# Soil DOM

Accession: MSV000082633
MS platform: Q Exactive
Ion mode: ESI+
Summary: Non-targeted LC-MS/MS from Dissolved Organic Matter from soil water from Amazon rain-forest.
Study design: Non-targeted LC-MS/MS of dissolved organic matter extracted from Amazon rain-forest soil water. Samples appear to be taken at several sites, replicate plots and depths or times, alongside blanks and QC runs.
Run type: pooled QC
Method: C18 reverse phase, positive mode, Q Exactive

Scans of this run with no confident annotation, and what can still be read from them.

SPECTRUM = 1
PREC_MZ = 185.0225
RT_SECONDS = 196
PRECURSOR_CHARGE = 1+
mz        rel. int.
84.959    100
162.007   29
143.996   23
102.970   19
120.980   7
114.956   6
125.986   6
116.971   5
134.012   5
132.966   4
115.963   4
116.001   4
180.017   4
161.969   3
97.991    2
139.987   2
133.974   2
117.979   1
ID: Probably not a sample metabolite as such: calcium adduct ion, CaC5H9N2O3+.

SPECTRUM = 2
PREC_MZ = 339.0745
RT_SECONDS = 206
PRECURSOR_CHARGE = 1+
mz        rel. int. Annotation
339.074   100       C13H15N4O5S+ precursor
156.076   25        C6H10N3O2+
155.068   23        C6H9N3O2+•
154.060   13        C6H8N3O2+
184.005   11        C7H6NO3S+
273.097   10        C13H13N4O3+ loss of H2O2S
120.044   5         C7H6NO+
136.039   5         C7H6NO2+
148.050   4         C7H6N3O+
198.021   3         C8H8NO3S+
218.022   3         C6H8N3O4S+
126.066   3         C5H8N3O+
201.052   3         C10H7N3O2+•
93.033    2         C6H5O+
157.048   1
138.055   1         C7H8NO2+
108.044   1
258.072   1
236.032   1
212.905   1
240.822   1
162.066   1
ID: Tentatively COc1cc(NS(=O)(=O)c2ccc(NC=O)cc2)nc(OC)n1 or a related isomer (C13H14N4O5S, [M+H]+). Likely class: Benzene and substituted derivatives.
Candidates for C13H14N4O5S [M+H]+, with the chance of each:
41% COc1cc(NS(=O)(=O)c2ccc(NC=O)cc2)nc(OC)n1
6% COc1cc(OC)nc(NS(=O)(=O)c2ccc(NC=O)cc2)n1 (in silico)
53% other

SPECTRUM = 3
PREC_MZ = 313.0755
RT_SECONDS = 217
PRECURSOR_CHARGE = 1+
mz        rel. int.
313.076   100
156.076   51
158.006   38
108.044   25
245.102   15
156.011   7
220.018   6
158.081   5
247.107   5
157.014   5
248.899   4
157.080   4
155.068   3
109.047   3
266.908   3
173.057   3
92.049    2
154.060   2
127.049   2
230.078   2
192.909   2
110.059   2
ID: Tentatively Sulfadimethoxine, COc1cc(NS(=O)(=O)c2ccc(N)cc2)nc(OC)n1 or a related isomer (C12H14N4O4S, [M+H]+). The selected precursor is its M+2 isotope peak.

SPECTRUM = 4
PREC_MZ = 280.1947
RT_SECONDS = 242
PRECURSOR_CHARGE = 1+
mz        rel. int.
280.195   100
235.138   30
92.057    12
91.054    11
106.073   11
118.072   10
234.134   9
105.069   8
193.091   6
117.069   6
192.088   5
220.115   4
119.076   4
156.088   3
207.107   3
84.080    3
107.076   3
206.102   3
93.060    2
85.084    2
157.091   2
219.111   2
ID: Losses from the precursor: C2H7N to 235.138.

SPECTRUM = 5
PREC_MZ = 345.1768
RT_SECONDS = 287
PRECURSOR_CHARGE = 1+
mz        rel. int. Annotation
268.095   100       C16H14NO3+ loss of C3H11NO
286.105   55        C16H16NO4+ loss of C3H9N
300.121   14        C17H18NO4+ loss of C2H7N
299.108   2
ID: Tentative composition C19H25N2O4+.
Candidates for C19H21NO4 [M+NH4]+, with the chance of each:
12% CCCOC(=O)c1cccc(N2C(=O)C3C4CCC(C4)C3C2=O)c1
8% CC(C)OC(=O)c1cccc(N2C(=O)C3C4CCC(C4)C3C2=O)c1
4% CC(C)OC(=O)c1cc2cc3c4c(c2oc1=O)CCCN4CCC3
76% other

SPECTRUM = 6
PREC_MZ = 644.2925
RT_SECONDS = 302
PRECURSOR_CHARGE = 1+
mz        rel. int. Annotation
268.095   100       C16H14NO3+
314.136   27        C18H20NO4+
286.105   22        C16H16NO4+
ID: Tentative composition C36H42N3O8+. Another ion of the same compound would help confirm this.

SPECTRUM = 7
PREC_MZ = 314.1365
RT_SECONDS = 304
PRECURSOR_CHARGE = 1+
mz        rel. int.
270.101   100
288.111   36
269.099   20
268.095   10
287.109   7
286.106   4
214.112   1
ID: Composition C18H20NO4+; not identified further. Some main peaks are unassigned, so the spectrum may be mixed.

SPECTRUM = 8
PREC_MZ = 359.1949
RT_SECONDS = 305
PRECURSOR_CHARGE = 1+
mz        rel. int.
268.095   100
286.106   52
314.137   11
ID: Tentative composition C20H27N2O4+. Some main peaks are unassigned, so the spectrum may be mixed.

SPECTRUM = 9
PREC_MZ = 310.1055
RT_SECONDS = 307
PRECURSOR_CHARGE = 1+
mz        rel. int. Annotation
310.105   100       C18H16NO4+ precursor
282.074   37        C16H12NO4+ loss of C2H4
238.085   35        C15H12NO2+ loss of C3H4O2
210.054   4         C13H8NO2+
210.090   3         C14H12NO+
182.059   1
ID: Tentative composition C18H16NO4+.

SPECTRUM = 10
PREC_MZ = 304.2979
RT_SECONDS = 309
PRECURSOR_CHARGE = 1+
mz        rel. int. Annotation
304.298   100       C21H38N+ precursor
91.054    34        C7H7+
212.236   21        C14H30N+ loss of C7H8
ID: [M]+ of C21H38N: Benzododecinium, CCCCCCCCCCCC[N+](C)(C)Cc1ccccc1, or an isomer much like it. Likely class: Benzene and substituted derivatives.
Candidates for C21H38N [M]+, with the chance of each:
97% Benzododecinium, CCCCCCCCCCCC[N+](C)(C)Cc1ccccc1
3% other

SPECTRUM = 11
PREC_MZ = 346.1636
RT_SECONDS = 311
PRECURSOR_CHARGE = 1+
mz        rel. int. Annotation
149.059   100       C9H9O2+
313.129   100       C18H19NO4+•
90.976    29
298.309   11
318.132   8         C17H20NO5+ loss of C2H4
318.097   7
241.108   6
332.939   6
288.060   5
ID: Tentative composition C19H24NO5+.

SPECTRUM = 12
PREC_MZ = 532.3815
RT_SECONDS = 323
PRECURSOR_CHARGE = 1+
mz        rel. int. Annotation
89.059    100
133.085   65
277.215   54        C18H29O2+
515.354   38        C28H51O8+ loss of NH3
403.231   36        C20H35O8+
121.064   35        C8H9O+
233.190   33        C16H25O+
165.091   33        C10H13O2+
177.112   17
87.044    17        C4H7O2+
147.080   9         C10H11O+
532.380   6         C28H54NO8+ precursor
209.116   6         C12H17O3+
315.177   5
405.065   5
308.809   4
119.049   4         C8H7O+
479.065   4
91.915    3
131.070   3
ID: [M+NH4]+ of C28H50O8, probably CC(C)(C)CC(C)(C)c1ccc(OCCOCCOCCOCCOCCOCCOCCO)cc1. Likely class: Benzene and substituted derivatives.
Candidates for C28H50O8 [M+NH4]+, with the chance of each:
77% CC(C)(C)CC(C)(C)c1ccc(OCCOCCOCCOCCOCCOCCOCCO)cc1
23% other

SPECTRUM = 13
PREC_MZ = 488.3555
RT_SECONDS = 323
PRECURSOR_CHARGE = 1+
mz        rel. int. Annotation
89.059    100
359.205   92        C18H31O7+
133.085   78
471.329   60        C26H47O7+ loss of NH3
121.064   60        C8H9O+
165.090   56        C10H13O2+
277.215   53
233.189   28        C16H25O+
177.112   24
209.116   22        C12H17O3+
147.080   13        C10H11O+
321.241   6
93.069    6         C7H9+
87.044    5         C4H7O2+
315.178   4         C16H27O6+
177.125   4
409.287   3
241.184   3
461.829   3
99.081    3
235.132   3
148.106   3
ID: [M+NH4]+ of C26H46O7, probably CC(C)(C)CC(C)(C)c1ccc(OCCOCCOCCOCCOCCOCCO)cc1.
Candidates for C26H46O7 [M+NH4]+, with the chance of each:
77% CC(C)(C)CC(C)(C)c1ccc(OCCOCCOCCOCCOCCOCCO)cc1
23% other

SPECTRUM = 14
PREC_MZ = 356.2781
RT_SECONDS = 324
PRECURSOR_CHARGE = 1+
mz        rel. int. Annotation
227.127   100       C12H19O4+
338.340   92
121.064   50        C8H9O+
165.090   42        C10H13O2+
89.059    25
133.085   16
100.075   8
93.069    5         C7H9+
139.075   5         C8H11O2+
209.116   4
315.189   2
86.060    2
147.080   2
95.048    2
183.102   1
296.294   1
ID: [M+NH4]+ of C20H34O4; best candidate, uncertain: CC(C)(C)CC(C)(C)c1ccc(OCCOCCOCCO)cc1.
Candidates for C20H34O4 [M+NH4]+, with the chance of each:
61% CC(C)(C)CC(C)(C)c1ccc(OCCOCCOCCO)cc1
6% CCCCCC(C)(C)c1ccc(OCCOCCOCCO)cc1
33% other

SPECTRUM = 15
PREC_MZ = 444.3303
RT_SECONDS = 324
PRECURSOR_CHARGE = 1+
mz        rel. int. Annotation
315.178   100       C16H27O6+
199.072   60
299.160   58
121.064   58        C8H9O+
89.059    57
133.085   42
165.090   42        C10H13O2+
399.248   34
427.305   31        C24H43O6+ loss of NH3
209.117   20        C12H17O3+
101.096   18        C6H13O+
233.189   13        C16H25O+
277.214   12
83.085    6         C6H11+
147.080   5         C10H11O+
93.069    4         C7H9+
177.112   3
143.009   3
297.224   2
ID: Tentatively CC(C)(C)CC(C)(C)c1ccc(OCCOCCOCCOCCOCCO)cc1 or a related isomer (C24H42O6, [M+NH4]+). Likely class: Benzene and substituted derivatives.
Candidates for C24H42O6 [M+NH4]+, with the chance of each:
35% CC(C)(C)CC(C)(C)c1ccc(OCCOCCOCCOCCOCCO)cc1
65% other
